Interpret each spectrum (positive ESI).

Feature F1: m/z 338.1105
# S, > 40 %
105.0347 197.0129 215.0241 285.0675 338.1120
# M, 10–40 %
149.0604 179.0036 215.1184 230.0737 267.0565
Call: Ion formula probably C18H18NaO5+. The selected precursor is its M+1 isotope peak. It comes off at 229 s.

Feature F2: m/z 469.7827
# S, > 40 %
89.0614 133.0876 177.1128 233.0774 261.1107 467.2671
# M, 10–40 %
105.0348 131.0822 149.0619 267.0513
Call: Small ions: 89.0614 C4H9O2+. Possible markers: 89.0614 (polyethylene glycol unit). No confident formula. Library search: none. It comes off at 231 s.

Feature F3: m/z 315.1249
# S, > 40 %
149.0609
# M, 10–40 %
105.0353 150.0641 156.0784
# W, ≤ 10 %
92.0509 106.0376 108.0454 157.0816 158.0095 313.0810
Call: [M+H]+ of C18H18O5; probably Diethylene glycol dibenzoate, O=C(OCCOCCOC(=O)c1ccccc1)c1ccccc1 or a near isomer. It comes off at 231 s.
Structure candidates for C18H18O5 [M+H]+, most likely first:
Diethylene glycol dibenzoate, O=C(OCCOCCOC(=O)c1ccccc1)c1ccccc1: 47%
other: 53%
Annotated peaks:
149.0609 = C9H9O2+
105.0353 = C7H5O+

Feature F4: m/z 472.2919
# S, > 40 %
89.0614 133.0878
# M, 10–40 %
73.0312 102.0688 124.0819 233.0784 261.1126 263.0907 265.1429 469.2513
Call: Ion formula probably C24H42NO8+. A better scan would help confirm this. It comes off at 232 s.
Annotated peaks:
265.1429 = C15H21O4+
133.0878 = C6H13O3+
89.0614 = C4H9O2+

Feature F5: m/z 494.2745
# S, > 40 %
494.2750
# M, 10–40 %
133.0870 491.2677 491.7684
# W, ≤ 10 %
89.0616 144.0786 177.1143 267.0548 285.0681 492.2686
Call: Ion formula probably C24H41NNaO8+. This ion alone may not settle the call. It comes off at 232 s.

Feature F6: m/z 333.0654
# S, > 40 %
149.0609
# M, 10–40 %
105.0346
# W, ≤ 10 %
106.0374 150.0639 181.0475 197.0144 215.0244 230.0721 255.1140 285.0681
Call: Tentatively Sulfadimethoxine, COc1cc(NS(=O)(=O)c2ccc(N)cc2)nc(OC)n1 (C12H14N4O4S, [M+Na]+). This ion alone may not settle the call. It comes off at 234 s.
Annotated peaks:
149.0609 = C9H9O2+
105.0346 = C7H5O+

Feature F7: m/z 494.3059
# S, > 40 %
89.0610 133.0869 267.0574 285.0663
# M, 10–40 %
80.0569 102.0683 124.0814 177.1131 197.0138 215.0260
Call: Small ions: 89.0610 C4H9O2+. Possible markers: 89.0610 (polyethylene glycol unit). No confident formula. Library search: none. It comes off at 235 s.

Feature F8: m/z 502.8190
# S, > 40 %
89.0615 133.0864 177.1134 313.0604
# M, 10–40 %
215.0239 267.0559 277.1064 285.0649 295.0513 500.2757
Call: Small ions: 89.0615 C4H9O2+. Possible markers: 89.0615 (polyethylene glycol unit). No confident formula. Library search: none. It comes off at 236 s.

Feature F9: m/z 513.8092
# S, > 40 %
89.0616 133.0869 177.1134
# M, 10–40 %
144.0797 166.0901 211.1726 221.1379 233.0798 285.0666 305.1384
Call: Small ions: 89.0616 C4H9O2+. Possible markers: 89.0616 (polyethylene glycol unit). No confident formula. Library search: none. It comes off at 236 s.

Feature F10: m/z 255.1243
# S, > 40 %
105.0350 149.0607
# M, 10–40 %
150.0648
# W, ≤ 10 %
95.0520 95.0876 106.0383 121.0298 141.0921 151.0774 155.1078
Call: Likely 2-[2-(2-hydroxyethoxy)ethoxy]ethyl benzoate, O=C(OCCOCCOCCO)c1ccccc1 (C13H18O5, [M+H]+). Likely class: Benzene and substituted derivatives. It comes off at 237 s.
Structure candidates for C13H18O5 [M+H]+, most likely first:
2-[2-(2-hydroxyethoxy)ethoxy]ethyl benzoate, O=C(OCCOCCOCCO)c1ccccc1: 77%
other: 23%
Annotated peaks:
155.1078 = C9H15O2+
149.0607 = C9H9O2+
141.0921 = C8H13O2+
121.0298 = C7H5O2+
105.0350 = C7H5O+ benzoyl
95.0876 = C7H11+

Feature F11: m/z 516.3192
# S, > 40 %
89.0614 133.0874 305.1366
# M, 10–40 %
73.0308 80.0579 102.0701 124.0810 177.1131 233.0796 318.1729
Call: Ion formula probably C26H46NO9+. A better scan would help confirm this. It comes off at 238 s.
Annotated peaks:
233.0796 = C13H13O4+
177.1131 = C8H17O4+
133.0874 = C6H13O3+
89.0614 = C4H9O2+

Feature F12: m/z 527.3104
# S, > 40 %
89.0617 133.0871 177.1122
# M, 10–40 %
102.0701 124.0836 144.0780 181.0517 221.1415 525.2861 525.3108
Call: Ion formula probably C24H47O12+. It comes off at 239 s.
Annotated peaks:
221.1415 = C10H21O5+
181.0517 = C9H9O4+
177.1122 = C8H17O4+
133.0871 = C6H13O3+
89.0617 = C4H9O2+

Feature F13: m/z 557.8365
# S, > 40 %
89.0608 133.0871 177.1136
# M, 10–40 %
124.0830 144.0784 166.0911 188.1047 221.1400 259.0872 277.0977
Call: Small ions: 89.0608 C4H9O2+. Possible markers: 89.0608 (polyethylene glycol unit). No confident formula. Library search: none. It comes off at 240 s.

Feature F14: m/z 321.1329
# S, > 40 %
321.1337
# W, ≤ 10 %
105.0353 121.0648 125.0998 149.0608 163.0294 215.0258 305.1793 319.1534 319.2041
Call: Ion formula probably C17H21O6+. A better scan would help confirm this. It comes off at 245 s.

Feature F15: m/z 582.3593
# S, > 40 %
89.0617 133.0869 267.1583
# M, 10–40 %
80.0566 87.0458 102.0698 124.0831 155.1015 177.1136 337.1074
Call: Ion formula probably C38H48NO4+. This ion alone may not settle the call. It comes off at 245 s.
Annotated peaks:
267.1583 = C15H23O4+
87.0458 = C4H7O2+

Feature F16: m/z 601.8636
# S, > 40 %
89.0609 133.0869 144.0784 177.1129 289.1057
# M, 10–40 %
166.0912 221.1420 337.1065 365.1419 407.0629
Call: Small ions: 89.0609 C4H9O2+. Possible markers: 89.0609 (polyethylene glycol unit). No confident formula. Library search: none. It comes off at 245 s.

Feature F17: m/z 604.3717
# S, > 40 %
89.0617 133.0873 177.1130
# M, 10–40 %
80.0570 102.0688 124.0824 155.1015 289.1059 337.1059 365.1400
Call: Small ions: 89.0617 C4H9O2+. Possible markers: 89.0617 (polyethylene glycol unit). No confident formula. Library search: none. It comes off at 246 s.

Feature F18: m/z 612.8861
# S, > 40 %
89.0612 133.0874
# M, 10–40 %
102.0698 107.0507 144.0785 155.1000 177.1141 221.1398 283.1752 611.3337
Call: Small ions: 89.0612 C4H9O2+. Possible markers: 89.0612 (polyethylene glycol unit). No confident formula. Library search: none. It comes off at 247 s.

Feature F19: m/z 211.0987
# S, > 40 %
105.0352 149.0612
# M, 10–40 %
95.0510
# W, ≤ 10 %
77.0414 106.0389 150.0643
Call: Likely 2-(2-Hydroxyethoxy)ethyl benzoate, O=C(OCCOCCO)c1ccccc1 (C11H14O4, [M+H]+). Likely class: Benzene and substituted derivatives. It comes off at 250 s.
Structure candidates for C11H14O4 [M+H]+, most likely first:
2-(2-Hydroxyethoxy)ethyl benzoate, O=C(OCCOCCO)c1ccccc1: 75%
other: 25%
Annotated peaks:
149.0612 = C9H9O2+ (loss of C2H6O2)
105.0352 = C7H5O+ benzoyl
95.0510 = C6H7O+

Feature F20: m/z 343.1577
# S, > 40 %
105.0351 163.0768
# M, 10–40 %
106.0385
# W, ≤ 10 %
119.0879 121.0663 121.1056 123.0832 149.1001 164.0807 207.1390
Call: [M+H]+ of C20H22O5; probably Di(propylene glycol) dibenzoate, CC(COCC(C)OC(=O)c1ccccc1)OC(=O)c1ccccc1 or a near isomer. A better scan would help confirm this. It comes off at 258 s.
Structure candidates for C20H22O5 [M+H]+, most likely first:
Di(propylene glycol) dibenzoate, CC(COCC(C)OC(=O)c1ccccc1)OC(=O)c1ccccc1: 37%
3-(3-benzoyloxypropoxy)propyl benzoate, O=C(OCCCOCCCOC(=O)c1ccccc1)c1ccccc1: 15%
2-(2-benzoyloxypropoxy)propyl benzoate, CC(COC(=O)c1ccccc1)OCC(C)OC(=O)c1ccccc1: 14%
2-(1-benzoyloxypropan-2-yloxy)propyl benzoate, CC(COC(=O)c1ccccc1)OC(C)COC(=O)c1ccccc1: 4%
other: 30%
Annotated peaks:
207.1390 = C13H19O2+
163.0768 = C10H11O2+
121.0663 = C8H9O+
119.0879 = C9H11+
105.0351 = C7H5O+

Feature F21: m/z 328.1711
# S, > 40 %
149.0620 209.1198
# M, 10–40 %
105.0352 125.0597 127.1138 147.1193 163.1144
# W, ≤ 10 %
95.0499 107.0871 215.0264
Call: Small ions: 107.0871 C8H11+. No confident formula. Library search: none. It comes off at 259 s.

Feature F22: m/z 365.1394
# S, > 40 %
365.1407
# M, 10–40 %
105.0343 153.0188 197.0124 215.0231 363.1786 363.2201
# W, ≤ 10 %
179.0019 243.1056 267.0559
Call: Ion formula probably C20H22NaO5+. A better scan would help confirm this. It comes off at 259 s.

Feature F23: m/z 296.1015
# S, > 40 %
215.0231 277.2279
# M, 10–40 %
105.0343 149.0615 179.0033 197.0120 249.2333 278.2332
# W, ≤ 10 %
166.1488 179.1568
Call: No confident formula. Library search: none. It comes off at 270 s.

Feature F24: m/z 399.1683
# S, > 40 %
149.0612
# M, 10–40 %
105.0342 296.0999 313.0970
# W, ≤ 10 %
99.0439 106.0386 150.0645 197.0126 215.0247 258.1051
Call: Ion C19H27O9+, likely [M+H]+ of C19H26O9; structure open. Likely class: Benzene and substituted derivatives. It comes off at 271 s.
Structure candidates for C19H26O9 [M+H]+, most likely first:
O=C(O)CCC(=O)OCCOCCOCCOCCOC(=O)c1ccccc1 (in silico): 20%
other: 80%
Annotated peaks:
149.0612 = C9H9O2+
105.0342 = C7H5O+
99.0439 = C5H7O2+

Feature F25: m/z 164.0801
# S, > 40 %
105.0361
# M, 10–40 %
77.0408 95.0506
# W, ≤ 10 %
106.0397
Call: Ion formula probably C10H11O2+. The selected precursor is its M+1 isotope peak. It comes off at 272 s.

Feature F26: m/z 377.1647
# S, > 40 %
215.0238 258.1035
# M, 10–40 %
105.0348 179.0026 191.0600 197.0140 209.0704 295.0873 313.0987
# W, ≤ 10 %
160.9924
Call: Tentative formulas, best first: C18H25N4O3S+ (score 0.18, explains 97%). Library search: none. It comes off at 275 s.

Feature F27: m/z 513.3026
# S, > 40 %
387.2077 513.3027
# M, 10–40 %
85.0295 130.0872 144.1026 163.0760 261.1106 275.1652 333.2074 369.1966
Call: Small ions: 85.0295 C4H5O2+. Tentative formulas, best first: C22H45N2O11+ (score 0.13, explains 96%). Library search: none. It comes off at 281 s.

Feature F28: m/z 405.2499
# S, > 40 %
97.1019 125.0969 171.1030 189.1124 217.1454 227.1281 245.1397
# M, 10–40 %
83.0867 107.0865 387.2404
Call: Ion formula probably C20H37O8+. It comes off at 282 s.
Annotated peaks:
387.2404 = C20H35O7+ (loss of H2O)
245.1397 = C12H21O5+
227.1281 = C12H19O4+
217.1454 = C11H21O4+
189.1124 = C9H17O4+
171.1030 = C9H15O3+
125.0969 = C8H13O+
107.0865 = C8H11+
97.1019 = C7H13+
83.0867 = C6H11+

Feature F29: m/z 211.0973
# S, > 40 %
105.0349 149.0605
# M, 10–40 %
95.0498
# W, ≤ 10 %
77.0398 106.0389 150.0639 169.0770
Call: Likely 2-(2-Hydroxyethoxy)ethyl benzoate, O=C(OCCOCCO)c1ccccc1 (C11H14O4, [M+H]+). Likely class: Benzene and substituted derivatives. It comes off at 286 s.
Structure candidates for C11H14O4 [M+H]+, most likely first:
2-(2-Hydroxyethoxy)ethyl benzoate, O=C(OCCOCCO)c1ccccc1: 75%
other: 25%
Annotated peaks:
149.0605 = C9H9O2+ (loss of C2H6O2)
105.0349 = C7H5O+ benzoyl
95.0498 = C6H7O+
77.0398 = C6H5+ phenyl

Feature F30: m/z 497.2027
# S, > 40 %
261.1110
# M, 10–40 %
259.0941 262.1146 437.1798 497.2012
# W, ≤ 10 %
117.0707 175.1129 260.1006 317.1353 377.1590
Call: Ion C22H34NaO11+, likely [M+Na]+ of C22H34O11; structure open. A better scan would help confirm this. It comes off at 286 s.
Annotated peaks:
497.2012 = C22H34NaO11+ precursor
437.1798 = C20H30NaO9+ (loss of C2H4O2)
259.0941 = C13H16NaO4+

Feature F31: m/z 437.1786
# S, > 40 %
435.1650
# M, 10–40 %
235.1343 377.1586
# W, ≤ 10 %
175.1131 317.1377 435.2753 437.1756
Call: Ion C20H30NaO9+, likely [M+Na]+ of C20H30O9; structure open. It comes off at 287 s.

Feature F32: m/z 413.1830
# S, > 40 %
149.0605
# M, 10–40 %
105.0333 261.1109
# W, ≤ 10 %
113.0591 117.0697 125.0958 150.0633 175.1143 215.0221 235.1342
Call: Ion formula probably C20H29O9+. It comes off at 288 s.
Annotated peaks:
261.1109 = C15H17O4+
235.1342 = C14H19O3+
175.1143 = C12H15O+
149.0605 = C9H9O2+
125.0958 = C8H13O+
117.0697 = C9H9+
113.0591 = C6H9O2+
105.0333 = C7H5O+

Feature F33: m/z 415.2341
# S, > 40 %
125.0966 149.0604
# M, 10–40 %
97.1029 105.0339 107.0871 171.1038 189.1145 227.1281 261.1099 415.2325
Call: Ion formula probably C21H35O8+. It comes off at 289 s.
Annotated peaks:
415.2325 = C21H35O8+ precursor
227.1281 = C12H19O4+
189.1145 = C9H17O4+
171.1038 = C9H15O3+
149.0604 = C9H9O2+
125.0966 = C8H13O+
107.0871 = C8H11+
105.0339 = C7H5O+
97.1029 = C7H13+

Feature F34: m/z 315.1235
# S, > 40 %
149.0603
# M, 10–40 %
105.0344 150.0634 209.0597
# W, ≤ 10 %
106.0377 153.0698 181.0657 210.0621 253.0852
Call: Tentatively Diethylene glycol dibenzoate, O=C(OCCOCCOC(=O)c1ccccc1)c1ccccc1 (C18H18O5, [M+H]+). Likely class: Benzene and substituted derivatives. It comes off at 292 s.
Structure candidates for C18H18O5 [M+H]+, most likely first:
Diethylene glycol dibenzoate, O=C(OCCOCCOC(=O)c1ccccc1)c1ccccc1: 52%
O=C(OCCOCCO)c1ccc(C(=O)c2ccccc2)cc1 (in silico): 8%
other: 40%
Annotated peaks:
253.0852 = C16H13O3+ (loss of C2H6O2)
209.0597 = C14H9O2+
153.0698 = C12H9+
149.0603 = C9H9O2+
105.0344 = C7H5O+

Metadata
Species: Homo sapiens
MS platform: maXis
Preparation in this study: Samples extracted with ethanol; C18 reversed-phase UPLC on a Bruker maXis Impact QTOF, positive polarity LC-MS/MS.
Clinical group: healthy late preterm infant
Material: feces
Method: C18 RP-UPLC maXis Impact positive mode
